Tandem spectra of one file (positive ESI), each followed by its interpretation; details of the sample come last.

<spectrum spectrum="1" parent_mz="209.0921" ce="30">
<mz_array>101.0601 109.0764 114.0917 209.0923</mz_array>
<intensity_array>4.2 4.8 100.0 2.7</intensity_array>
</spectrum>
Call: Ion formula probably C10H13N2O3+. A better scan would help confirm this.

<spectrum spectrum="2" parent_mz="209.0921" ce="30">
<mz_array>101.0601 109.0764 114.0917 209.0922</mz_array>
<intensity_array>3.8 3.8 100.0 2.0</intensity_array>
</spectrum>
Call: Ion formula probably C10H13N2O3+. A better scan would help confirm this.

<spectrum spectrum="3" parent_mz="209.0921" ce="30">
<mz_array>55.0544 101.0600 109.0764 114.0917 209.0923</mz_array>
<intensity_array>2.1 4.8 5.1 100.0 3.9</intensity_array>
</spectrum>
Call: Likely formula C10H12N2O3 ([M+H]+, ion C10H13N2O3+).

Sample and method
MS platform: Thermo Orbitrap Exploris 480
Study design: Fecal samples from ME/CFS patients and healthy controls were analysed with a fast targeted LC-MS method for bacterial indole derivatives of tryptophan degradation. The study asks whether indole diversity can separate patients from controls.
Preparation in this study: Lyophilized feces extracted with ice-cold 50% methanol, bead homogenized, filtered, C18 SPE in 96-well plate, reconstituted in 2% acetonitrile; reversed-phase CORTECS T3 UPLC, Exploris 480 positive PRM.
Material: feces
Clinical group: ME/CFS patient
Extract: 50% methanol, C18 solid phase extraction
Sample metadata: condition: MECFS
Project: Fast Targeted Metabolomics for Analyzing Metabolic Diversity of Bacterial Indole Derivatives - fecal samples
